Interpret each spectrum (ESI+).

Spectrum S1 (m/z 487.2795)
67.8841	58
81.0702	73	C6H9+
95.0857	67	C7H11+
148.9976	883	C2H7NaO4P+
311.0244	74
331.1440	71
339.2899	344	C21H39O3+
359.4341	68
470.8662	78
487.2798	999	C23H45NaO7P+ (precursor)
Result: [M+Na]+ of C23H45O7P; a weak lead is CCCCCCCCC=CCCCCCCCC(=O)OCC(O)COP(=O)(O)OCC or something close to it. Likely class: Glycerophospholipids. This scan alone may not settle the call. Eluted at 7.8 min.
Ranked candidates for C23H45O7P [M+Na]+: 0.35 CCCCCCCCC=CCCCCCCCC(=O)OCC(O)COP(=O)(O)OCC | 0.10 CCCCCCCCC=CCCCCCCCC(=O)OCC(O)COP(=O)(OC)OC | 0.03 CCCCCCCCC=CCCCCCCCC(=O)OC(CO)COP(=O)(O)OCC (in silico) | 0.52 other

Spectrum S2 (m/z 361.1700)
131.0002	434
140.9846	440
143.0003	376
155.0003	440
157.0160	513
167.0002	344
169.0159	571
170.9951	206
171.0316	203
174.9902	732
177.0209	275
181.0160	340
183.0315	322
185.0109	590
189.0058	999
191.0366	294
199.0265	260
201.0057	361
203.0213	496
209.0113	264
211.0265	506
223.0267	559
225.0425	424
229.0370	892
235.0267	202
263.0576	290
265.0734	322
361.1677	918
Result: Reads as nickel adduct ion (NiC17H35O2S+). Eluted at 7.8 min.

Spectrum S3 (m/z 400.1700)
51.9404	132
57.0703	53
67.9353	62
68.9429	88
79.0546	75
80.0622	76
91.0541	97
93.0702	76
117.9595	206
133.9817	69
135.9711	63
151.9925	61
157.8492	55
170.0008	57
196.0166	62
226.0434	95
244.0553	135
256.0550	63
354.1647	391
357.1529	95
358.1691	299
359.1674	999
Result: Losses from the precursor: CH2O2 to 354.1647. Fragments with one fitting formula: 93.0702 C7H9+, 91.0541 C7H7+, 79.0546 C6H7+, 57.0703 C4H9+. Tentative formulas, best first: C21H26N3O3S+ 0.31. Eluted at 7.8 min.

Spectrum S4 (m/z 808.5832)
57.0704	103	C4H9+
71.0859	42	C5H11+
81.0701	95	C6H9+
83.0856	31
85.1013	50	C6H13+
86.0965	447	C5H12N+
95.0856	113	C7H11+
97.1011	32
146.9819	999	C2H5NaO4P+
625.5154	135
749.5027	41
Result: Likely formula C44H84NO8P ([M+Na]+, ion C44H84NNaO8P+). Likely class: Glycerophospholipids. Eluted at 8.0 min.

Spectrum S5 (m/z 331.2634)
67.0547	172	C5H7+
69.0700	67	C5H9+
79.0544	60	C6H7+
81.0701	244	C6H9+
91.0542	92	C7H7+
93.0699	169	C7H9+
95.0855	265	C7H11+
105.0701	110	C8H9+
107.0855	155	C8H11+
109.1013	215	C8H13+
119.0858	148	C9H11+
121.1013	208	C9H13+
123.1168	102	C9H15+
131.0852	65	C10H11+
133.1013	184	C10H13+
135.1169	137	C10H15+
145.1014	81	C11H13+
147.1171	155	C11H15+
149.1331	108	C11H17+
159.1170	71	C12H15+
161.1324	220	C12H17+
163.1485	60	C12H19+
175.1485	137	C13H19+
189.1640	61	C14H21+
203.1795	104	C15H23+
209.1538	68	C13H21O2+
249.1848	37	C16H25O2+ (loss of C6H10)
331.2631	999	C22H35O2+ (precursor)
Result: A weak lead: FA 22:4;O, C22H36O3, [M+H-H2O]+. Eluted at 7.9 min.

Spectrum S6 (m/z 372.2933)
54.9410	30
55.0183	30
55.0546	67	C4H7+
57.0703	55	C4H9+
58.9954	29
67.0545	81	C5H7+
69.0702	178	C5H9+
71.0858	38	C5H11+
76.0216	166	C2H6NS+
81.0701	245	C6H9+
83.0857	200	C6H11+
87.0265	181	C4H7S+
88.0289	29
95.0856	302	C7H11+
97.1013	182	C7H13+
101.0420	130	C5H9S+
109.1015	145	C8H13+
116.0528	44	C5H10NS+
268.2999	440	C18H38N+
283.2431	72
326.2874	233	C20H40NS+ (loss of CH2O2)
331.1726	768
332.1732	84
355.2680	78	C21H39O2S+ (loss of NH3)
372.2930	999	C21H42NO2S+ (precursor)
Result: Likely formula C21H41NO2S ([M+H]+, ion C21H42NO2S+). Likely class: Carboxylic acids and derivatives. Eluted at 7.9 min.
Ranked candidates for C21H41NO2S [M+H]+: 0.20 CCCCCCCCCCCCCCCCCC1NC(C(=O)O)CS1 (in silico) | 0.04 2-(octadec-9-enylamino)-3-sulfanylpropanoic acid, CCCCCCCCC=CCCCCCCCCNC(CS)C(=O)O | 0.76 other

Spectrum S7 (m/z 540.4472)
89.0598	999
133.0860	726
177.1125	154
327.2012	291	C14H31O8+
Result: [M+NH4]+ of C28H58O8; a weak lead is CCCCCCCCCCCCCCOCCOCCOCCOCCOCCOCCOCCO or something close to it. Likely class: Organooxygen compounds. Eluted at 7.7 min.
Ranked candidates for C28H58O8 [M+NH4]+: 0.61 CCCCCCCCCCCCCCOCCOCCOCCOCCOCCOCCOCCO | 0.39 other

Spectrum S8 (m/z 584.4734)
89.0598	999	C4H9O2+
133.0861	691	C6H13O3+
177.1122	209	C8H17O4+
371.2286	177	C16H35O9+
Result: [M+NH4]+ of C30H62O9; a weak lead is CCCCCCCCCCCCCCOCCOCCOCCOCCOCCOCCOCCOCCO or something close to it. Likely class: Organooxygen compounds. Eluted at 7.7 min.
Ranked candidates for C30H62O9 [M+NH4]+: 0.60 CCCCCCCCCCCCCCOCCOCCOCCOCCOCCOCCOCCOCCO | 0.40 other

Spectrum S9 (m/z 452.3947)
89.0598	999
107.0705	31
133.0860	751
151.0967	76	C6H15O4+
177.1127	110
239.1490	699	C10H23O6+
Result: Likely CCCCCCCCCCCCCCOCCOCCOCCOCCOCCO or a close isomer (C24H50O6, [M+NH4]+). Likely class: Organooxygen compounds. Eluted at 7.8 min.
Ranked candidates for C24H50O6 [M+NH4]+: 0.75 CCCCCCCCCCCCCCOCCOCCOCCOCCOCCO | 0.25 other

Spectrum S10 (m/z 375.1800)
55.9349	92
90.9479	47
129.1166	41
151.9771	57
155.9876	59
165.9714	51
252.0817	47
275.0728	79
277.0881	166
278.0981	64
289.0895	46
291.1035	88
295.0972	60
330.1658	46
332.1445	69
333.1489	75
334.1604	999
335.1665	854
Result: Best ion formula, uncertain: C22H23N4O2+. This scan alone may not settle the call. Some main peaks are unassigned, so the spectrum may be mixed. Eluted at 8.0 min.

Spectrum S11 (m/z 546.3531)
74.0837	46
86.0965	178	C5H12N+
104.1070	999	C5H14NO+
146.9818	206	C2H5NaO4P+
184.0742	53
220.8833	50
341.3033	71
364.0078	40
388.1924	51
464.9598	48
487.2812	374	C23H45NaO7P+ (loss of C3H9N)
516.4016	49
530.4406	49
Result: Likely formula C26H54NO7P ([M+Na]+, ion C26H54NNaO7P+). Likely class: Glycerophospholipids. Eluted at 7.9 min.

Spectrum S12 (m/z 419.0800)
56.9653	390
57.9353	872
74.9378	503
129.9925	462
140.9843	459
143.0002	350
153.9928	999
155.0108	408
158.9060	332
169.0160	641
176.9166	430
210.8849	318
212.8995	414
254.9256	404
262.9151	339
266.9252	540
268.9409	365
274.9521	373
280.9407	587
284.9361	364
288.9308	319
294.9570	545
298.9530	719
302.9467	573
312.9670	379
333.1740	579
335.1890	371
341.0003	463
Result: Likely inorganic or metal-containing ion. Eluted at 7.9 min.

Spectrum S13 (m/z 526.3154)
57.0703	118	C4H9+
60.0448	116	C2H6NO+
71.0858	138	C5H11+
81.0701	42	C6H9+
85.1013	73	C6H13+
88.0394	588	C3H6NO2+
95.0855	69	C7H11+
98.9843	84	H4O4P+
104.1070	248	C5H14NO+
105.1107	38
106.0499	302	C3H8NO3+
155.0104	296	C3H8O5P+
173.0208	41	C3H10O6P+
184.0736	325	C5H15NO4P+
185.0765	31
341.3057	999	C21H41O3+
342.3101	124
354.2995	36
421.2708	88	C21H42O6P+
Result: A weak lead: LPS 18:0, C24H48NO9P, [M+H]+. Eluted at 7.7 min.

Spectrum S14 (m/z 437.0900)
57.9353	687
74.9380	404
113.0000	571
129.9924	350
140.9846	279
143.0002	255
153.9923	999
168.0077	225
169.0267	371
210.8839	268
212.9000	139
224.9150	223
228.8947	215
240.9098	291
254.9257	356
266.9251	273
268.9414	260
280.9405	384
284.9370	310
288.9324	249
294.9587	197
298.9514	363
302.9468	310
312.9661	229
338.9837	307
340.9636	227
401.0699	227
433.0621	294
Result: Likely inorganic or metal-containing ion. Eluted at 7.8 min.

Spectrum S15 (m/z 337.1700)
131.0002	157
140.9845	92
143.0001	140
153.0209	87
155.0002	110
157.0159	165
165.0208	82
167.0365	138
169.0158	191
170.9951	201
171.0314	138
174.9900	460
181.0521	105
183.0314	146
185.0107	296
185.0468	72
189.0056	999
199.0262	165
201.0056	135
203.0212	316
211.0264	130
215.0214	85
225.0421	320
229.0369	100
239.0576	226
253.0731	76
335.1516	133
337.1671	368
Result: Reads as nickel adduct ion (NiC15H35O2S+). Eluted at 7.8 min.

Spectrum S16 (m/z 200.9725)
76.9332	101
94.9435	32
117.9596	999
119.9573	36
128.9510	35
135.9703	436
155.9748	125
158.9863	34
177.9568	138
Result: Likely inorganic or metal-containing ion. Eluted at 7.9 min.

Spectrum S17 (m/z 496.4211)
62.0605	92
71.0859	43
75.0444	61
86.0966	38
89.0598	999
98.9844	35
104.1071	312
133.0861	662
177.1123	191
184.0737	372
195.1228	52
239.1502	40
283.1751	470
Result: Fragments with one fitting formula: 133.0861 C6H13O3+, 104.1071 C5H14NO+, 89.0598 C4H9O2+, 75.0444 C3H7O2+, 62.0605 C2H8NO+. Often a marker: 133.0861 (polyethylene glycol unit), 104.1071 (choline), 89.0598 (polyethylene glycol unit); isomers are possible. Eluted at 7.7 min.

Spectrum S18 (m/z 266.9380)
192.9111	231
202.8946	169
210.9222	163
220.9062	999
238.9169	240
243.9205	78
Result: Likely inorganic or metal-containing ion. Eluted at 8.0 min.

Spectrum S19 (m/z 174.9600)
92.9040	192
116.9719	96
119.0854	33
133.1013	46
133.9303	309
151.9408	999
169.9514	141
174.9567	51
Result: Likely inorganic or metal-containing ion. Eluted at 8.0 min.

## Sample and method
Sample origin: Mus musculus
Instrument: Q Exactive
Method: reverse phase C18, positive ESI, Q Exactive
Extract: methanol-water (1:1)
Material: jejunum
Title: ABX 3D Mouse Plates 1-16
Repository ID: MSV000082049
